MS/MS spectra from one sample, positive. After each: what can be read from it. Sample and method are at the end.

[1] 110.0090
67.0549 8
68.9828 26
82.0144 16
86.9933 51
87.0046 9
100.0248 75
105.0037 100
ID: Probably not a sample metabolite as such: magnesium adduct ion, MgC3H4NO2+. The spectrum may be mixed. It comes off at 1.3 min. Energy setting: 35.

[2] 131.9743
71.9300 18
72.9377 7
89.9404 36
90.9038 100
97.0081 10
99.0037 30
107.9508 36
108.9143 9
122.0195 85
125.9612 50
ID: Reads as inorganic or metal-containing ion. It comes off at 1.3 min. Energy setting: 35.

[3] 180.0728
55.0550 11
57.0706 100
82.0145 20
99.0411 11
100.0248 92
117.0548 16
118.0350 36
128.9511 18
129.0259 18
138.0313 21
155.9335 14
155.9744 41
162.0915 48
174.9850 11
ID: No confident formula. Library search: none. It comes off at 1.2 min. Energy setting: 35.

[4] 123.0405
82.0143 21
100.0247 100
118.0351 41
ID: Probably not a sample metabolite as such: magnesium adduct ion, MgC4H7N2O+. It comes off at 1.2 min. Energy setting: 35.

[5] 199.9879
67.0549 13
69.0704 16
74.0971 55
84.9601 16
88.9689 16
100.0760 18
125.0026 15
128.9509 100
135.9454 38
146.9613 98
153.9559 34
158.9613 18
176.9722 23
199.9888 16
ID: Reads as inorganic or metal-containing ion. It comes off at 1.3 min. Energy setting: 35.

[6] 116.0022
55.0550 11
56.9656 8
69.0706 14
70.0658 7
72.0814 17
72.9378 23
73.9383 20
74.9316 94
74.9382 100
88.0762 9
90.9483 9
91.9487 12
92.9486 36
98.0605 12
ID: Reads as inorganic or metal-containing ion. The spectrum may be mixed. It comes off at 1.3 min. Energy setting: 35.

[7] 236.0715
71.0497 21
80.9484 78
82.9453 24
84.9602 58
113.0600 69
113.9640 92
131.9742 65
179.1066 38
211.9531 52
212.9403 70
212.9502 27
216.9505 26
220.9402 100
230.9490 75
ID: No confident formula. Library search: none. It comes off at 1.2 min. Energy setting: 35.

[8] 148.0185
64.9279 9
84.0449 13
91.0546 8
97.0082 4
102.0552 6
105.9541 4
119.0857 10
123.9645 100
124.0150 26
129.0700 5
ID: Reads as inorganic or metal-containing ion. It comes off at 1.3 min. Energy setting: 35.

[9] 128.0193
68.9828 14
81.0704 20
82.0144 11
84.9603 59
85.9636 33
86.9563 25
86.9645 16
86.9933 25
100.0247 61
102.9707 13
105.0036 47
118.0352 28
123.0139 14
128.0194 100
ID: Probably not a sample metabolite as such: magnesium adduct ion, MgC3H6NO3+. This scan alone may not settle the call. It comes off at 1.2 min. Energy setting: 35.

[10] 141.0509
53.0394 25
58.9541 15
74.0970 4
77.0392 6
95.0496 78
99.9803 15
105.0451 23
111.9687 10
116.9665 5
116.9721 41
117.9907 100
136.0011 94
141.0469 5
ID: No confident formula. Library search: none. The spectrum may be mixed. It comes off at 1.3 min. Energy setting: 35.

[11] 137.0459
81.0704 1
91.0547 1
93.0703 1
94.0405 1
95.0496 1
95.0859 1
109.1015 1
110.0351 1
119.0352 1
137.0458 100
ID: [M+H]+ of C5H4N4O, probably Hypoxanthine, Oc1ncnc2nc[nH]c12. It comes off at 1.2 min. Energy setting: 35.

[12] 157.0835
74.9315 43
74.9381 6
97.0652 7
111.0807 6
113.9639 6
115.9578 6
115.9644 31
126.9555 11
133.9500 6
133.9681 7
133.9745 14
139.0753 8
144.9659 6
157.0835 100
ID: Ion formula C6H14NaO3+; adduct and structure open. Another ion of the same compound would help confirm this. It comes off at 1.2 min. Energy setting: 35.

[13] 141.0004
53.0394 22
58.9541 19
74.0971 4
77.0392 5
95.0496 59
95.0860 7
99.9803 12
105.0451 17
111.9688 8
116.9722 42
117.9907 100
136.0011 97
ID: Ion formula C6H5O2S+; adduct and structure open. Much of the strong signal is not assigned to this ion. The spectrum may be mixed. It comes off at 1.3 min. Energy setting: 35.

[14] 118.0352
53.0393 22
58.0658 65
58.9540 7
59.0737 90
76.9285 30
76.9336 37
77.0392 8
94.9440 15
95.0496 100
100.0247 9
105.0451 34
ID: No confident formula. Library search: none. The spectrum may be mixed. It comes off at 1.2 min. Energy setting: 35.

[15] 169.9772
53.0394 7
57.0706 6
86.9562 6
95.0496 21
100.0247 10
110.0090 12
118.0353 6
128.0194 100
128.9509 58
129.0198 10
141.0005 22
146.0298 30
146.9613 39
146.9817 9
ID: Probably not a sample metabolite as such: iron adduct ion, FeC4H6N2O2+. It comes off at 1.2 min. Energy setting: 35.

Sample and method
MS platform: Thermo Q Exactive HF hybrid Orbitrap
Run type: pooled QC
Sample metadata: material: Phytoplankton
Data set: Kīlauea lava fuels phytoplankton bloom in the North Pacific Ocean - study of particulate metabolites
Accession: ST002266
